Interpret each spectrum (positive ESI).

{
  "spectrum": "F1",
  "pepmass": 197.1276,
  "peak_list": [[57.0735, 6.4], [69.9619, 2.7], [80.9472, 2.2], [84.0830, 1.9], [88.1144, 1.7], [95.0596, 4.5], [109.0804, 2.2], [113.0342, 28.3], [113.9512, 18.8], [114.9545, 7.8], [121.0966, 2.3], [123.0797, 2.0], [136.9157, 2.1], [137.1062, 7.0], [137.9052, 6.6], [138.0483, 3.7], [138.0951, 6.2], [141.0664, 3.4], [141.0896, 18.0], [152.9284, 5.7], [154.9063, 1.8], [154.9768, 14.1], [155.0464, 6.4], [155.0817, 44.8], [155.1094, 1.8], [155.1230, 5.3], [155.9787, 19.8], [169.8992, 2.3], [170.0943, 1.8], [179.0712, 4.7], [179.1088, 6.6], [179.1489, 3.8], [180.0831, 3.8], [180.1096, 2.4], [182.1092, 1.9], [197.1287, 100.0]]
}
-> Best ion formula, uncertain: C10H17N2O2+. This scan alone may not settle the call. Eluted at 0.1 min.

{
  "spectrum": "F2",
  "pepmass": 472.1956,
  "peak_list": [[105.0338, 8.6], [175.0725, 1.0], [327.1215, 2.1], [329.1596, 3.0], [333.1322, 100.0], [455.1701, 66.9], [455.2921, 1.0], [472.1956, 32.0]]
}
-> Best ion formula, uncertain: C25H30NO8+. Estimated probability 0.74. Eluted at 0.7 min.
Fragment ions: 105.0338 = C7H5O+; 333.1322 = C18H21O6+; 455.1701 = C25H27O8+ (loss of NH3); 472.1956 = precursor

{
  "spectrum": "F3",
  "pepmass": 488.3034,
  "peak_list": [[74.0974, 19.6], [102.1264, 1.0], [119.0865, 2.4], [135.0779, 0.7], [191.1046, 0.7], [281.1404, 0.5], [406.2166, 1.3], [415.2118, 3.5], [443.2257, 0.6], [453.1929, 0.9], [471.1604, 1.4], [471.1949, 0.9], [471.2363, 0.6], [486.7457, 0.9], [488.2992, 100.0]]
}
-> By mass alone: 119.0865 C9H11+, 74.0974 C4H12N+. Eluted at 0.7 min.

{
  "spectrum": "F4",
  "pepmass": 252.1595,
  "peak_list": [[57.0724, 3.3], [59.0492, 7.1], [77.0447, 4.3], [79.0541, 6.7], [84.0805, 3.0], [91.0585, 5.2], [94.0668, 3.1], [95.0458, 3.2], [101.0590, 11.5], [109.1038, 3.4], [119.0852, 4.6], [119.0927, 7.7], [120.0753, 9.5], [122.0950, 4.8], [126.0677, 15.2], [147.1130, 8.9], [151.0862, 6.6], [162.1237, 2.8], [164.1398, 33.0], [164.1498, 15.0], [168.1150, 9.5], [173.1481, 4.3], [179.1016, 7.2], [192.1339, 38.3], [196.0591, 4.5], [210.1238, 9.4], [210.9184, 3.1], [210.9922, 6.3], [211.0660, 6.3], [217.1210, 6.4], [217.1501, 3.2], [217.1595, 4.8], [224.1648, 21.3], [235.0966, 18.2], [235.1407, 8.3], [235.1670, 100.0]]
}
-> Best ion formula, uncertain: C14H22NO3+. Eluted at 0.6 min.

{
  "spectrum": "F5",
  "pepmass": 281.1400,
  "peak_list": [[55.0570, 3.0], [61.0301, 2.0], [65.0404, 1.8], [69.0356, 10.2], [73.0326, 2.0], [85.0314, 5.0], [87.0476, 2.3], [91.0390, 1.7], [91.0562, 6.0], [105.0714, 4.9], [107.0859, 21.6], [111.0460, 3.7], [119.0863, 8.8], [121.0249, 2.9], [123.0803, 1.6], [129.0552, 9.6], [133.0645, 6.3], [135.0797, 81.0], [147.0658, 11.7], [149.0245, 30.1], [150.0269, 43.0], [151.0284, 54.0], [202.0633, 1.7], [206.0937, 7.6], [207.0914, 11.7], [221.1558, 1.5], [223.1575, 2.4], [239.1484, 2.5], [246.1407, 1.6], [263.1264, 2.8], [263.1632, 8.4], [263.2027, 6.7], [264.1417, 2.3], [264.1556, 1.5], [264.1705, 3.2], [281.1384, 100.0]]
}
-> Mass differences fit C6H10O5 to 119.0863. By mass alone: 129.0552 C6H9O3+, 119.0863 C9H11+, 107.0859 C8H11+. Eluted at 0.6 min.

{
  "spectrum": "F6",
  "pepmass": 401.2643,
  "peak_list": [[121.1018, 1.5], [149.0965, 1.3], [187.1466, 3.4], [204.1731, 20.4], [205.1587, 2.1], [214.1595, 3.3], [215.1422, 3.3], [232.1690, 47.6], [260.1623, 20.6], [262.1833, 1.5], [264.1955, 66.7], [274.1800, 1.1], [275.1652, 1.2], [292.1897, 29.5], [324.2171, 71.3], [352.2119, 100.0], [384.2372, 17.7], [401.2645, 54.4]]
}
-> Formula candidates: C20H37N2O6+ (score 0.89, explains 85%). Under C20H37N2O6+: main product ions: 384.2372 C20H34NO6+, 352.2119 C19H30NO5+, 324.2171 C18H30NO4+, 292.1897 C17H26NO3+, 264.1955 C16H26NO2+. Mass differences fit NH3 to 384.2372. Eluted at 0.6 min.

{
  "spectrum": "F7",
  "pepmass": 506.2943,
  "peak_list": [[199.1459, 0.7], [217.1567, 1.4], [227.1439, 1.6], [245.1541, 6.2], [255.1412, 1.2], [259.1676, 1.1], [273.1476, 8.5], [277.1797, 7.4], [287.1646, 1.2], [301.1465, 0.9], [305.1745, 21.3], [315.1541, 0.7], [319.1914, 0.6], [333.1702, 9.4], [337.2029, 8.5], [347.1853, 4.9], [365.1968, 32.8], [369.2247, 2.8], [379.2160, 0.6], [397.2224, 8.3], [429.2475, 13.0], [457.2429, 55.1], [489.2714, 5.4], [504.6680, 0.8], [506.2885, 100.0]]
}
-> No confident match or formula. Eluted at 0.6 min.

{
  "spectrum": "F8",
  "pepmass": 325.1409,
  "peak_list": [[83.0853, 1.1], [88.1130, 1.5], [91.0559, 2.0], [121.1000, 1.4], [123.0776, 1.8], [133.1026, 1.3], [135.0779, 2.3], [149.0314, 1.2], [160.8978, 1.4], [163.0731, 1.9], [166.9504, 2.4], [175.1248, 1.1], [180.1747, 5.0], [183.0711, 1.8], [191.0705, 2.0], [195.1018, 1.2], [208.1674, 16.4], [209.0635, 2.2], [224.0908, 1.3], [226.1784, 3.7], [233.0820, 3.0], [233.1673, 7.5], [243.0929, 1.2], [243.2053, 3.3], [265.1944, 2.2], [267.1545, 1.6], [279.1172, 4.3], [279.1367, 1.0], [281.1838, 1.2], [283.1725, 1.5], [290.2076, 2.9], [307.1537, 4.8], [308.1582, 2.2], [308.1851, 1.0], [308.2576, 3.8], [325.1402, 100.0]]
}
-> By mass alone: 88.1130 C5H14N+, 83.0853 C6H11+. Eluted at 0.5 min.

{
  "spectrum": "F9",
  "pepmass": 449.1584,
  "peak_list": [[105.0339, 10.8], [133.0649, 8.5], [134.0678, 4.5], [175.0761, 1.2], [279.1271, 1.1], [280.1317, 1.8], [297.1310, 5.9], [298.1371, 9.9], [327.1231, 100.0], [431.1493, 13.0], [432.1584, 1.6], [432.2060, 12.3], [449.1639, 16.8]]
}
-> Formula candidates: C18H29N2O9S+ (score 0.27, explains 90%). Mass differences fit H2O to 431.1493. Eluted at 0.7 min.

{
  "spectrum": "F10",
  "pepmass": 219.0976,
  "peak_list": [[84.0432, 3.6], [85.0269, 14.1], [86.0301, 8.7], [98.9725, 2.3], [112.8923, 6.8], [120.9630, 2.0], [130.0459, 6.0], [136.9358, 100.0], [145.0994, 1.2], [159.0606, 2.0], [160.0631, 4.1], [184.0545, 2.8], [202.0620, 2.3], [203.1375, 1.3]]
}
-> Best ion formula, uncertain: C8H15N2O5+. The call may need more than this one scan. Eluted at 0.4 min.

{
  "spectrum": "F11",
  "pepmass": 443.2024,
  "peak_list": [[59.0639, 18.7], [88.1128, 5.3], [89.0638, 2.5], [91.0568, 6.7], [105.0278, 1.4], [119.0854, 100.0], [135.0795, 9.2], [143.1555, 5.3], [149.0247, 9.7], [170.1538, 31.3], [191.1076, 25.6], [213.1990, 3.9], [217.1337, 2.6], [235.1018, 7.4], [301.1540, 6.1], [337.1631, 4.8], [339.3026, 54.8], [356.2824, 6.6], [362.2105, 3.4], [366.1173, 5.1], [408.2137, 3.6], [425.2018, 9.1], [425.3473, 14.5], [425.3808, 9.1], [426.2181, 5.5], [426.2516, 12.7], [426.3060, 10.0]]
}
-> By mass alone: 119.0854 C9H11+, 88.1128 C5H14N+. Eluted at 0.7 min.

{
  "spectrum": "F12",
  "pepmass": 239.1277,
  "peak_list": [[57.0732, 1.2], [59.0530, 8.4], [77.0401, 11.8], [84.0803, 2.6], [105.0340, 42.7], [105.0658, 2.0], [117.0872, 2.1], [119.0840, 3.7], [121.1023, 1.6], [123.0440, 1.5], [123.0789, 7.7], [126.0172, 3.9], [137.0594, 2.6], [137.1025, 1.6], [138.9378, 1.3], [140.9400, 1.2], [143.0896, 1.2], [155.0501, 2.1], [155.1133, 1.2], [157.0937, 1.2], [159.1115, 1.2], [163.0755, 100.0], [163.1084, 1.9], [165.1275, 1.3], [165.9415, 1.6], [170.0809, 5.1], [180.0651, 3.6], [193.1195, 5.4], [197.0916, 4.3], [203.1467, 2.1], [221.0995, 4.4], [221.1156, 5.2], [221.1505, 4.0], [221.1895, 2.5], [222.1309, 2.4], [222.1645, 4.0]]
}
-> Formula candidates: C13H19O4+ (score 0.85, explains 36%). The first would be C13H18O4 as [M+H]+. Under C13H19O4+: fragments: 163.0755 C10H11O2+, 105.0340 C7H5O+. Eluted at 0.6 min.

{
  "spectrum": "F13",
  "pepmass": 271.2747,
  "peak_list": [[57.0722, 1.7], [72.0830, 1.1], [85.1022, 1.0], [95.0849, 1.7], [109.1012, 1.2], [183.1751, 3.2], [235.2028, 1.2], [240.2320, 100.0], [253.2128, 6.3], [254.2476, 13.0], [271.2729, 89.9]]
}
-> Likely formula C16H34N2O ([M+H]+, ion C16H35N2O+). Estimated probability 0.98. Eluted at 0.7 min.
Chance of each structure for C16H34N2O [M+H]+: N-[3-(methylamino)propyl]dodecanamide, CCCCCCCCCCCC(=O)NCCCNC (0.30); N-(3-aminopropyl)-N-methyldodecanamide, CCCCCCCCCCCC(=O)N(C)CCCN (0.07); not listed (0.63)
Fragment ions: 240.2320 = C15H30NO+ (loss of CH5N); 254.2476 = C16H32NO+ (loss of NH3); 271.2729 = precursor

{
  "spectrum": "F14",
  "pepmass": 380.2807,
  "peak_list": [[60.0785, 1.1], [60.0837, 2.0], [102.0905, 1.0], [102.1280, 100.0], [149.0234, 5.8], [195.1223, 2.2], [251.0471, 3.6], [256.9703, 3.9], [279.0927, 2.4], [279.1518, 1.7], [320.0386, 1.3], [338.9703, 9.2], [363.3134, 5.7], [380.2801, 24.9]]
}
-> Formula candidates: C22H38NO4+ (score 0.29, explains 44%). By mass alone: 102.1280 C6H16N+. Eluted at 0.1 min.

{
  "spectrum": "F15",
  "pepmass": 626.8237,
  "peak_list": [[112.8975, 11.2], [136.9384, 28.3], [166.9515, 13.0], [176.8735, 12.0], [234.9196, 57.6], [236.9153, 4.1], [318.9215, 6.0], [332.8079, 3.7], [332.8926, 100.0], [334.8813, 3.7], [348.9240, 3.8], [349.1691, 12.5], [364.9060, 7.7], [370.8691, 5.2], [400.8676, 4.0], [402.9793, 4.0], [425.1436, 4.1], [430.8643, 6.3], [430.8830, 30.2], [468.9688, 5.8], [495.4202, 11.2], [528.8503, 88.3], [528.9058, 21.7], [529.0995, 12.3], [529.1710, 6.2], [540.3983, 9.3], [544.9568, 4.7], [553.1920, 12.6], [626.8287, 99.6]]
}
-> Likely inorganic or metal-containing ion. Estimated probability 0.80. Eluted at 0.5 min.

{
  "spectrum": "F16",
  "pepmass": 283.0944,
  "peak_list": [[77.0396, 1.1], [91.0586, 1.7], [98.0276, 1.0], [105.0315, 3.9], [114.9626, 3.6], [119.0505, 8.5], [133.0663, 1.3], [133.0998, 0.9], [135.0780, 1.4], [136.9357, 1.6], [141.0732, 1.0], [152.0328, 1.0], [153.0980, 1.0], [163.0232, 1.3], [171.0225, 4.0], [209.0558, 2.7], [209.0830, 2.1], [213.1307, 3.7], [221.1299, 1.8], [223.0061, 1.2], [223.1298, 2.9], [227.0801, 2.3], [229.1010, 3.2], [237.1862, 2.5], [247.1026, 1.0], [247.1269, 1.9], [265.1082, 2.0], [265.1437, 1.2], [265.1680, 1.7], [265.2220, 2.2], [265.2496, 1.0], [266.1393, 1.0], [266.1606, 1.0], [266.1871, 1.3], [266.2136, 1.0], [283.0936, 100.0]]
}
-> By mass alone: 77.0396 C6H5+. Eluted at 0.5 min.

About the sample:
Species: Homo sapiens
Method: positive mode QTOF lipidomics
Strain: HuH-7 Lok
Treatment: oleic acid 200 uM
Medium: delipidated serum DMEM
Genotype: non-targeting shRNA control
Time: 24 h
Material: cultured hepatoma cells
Study: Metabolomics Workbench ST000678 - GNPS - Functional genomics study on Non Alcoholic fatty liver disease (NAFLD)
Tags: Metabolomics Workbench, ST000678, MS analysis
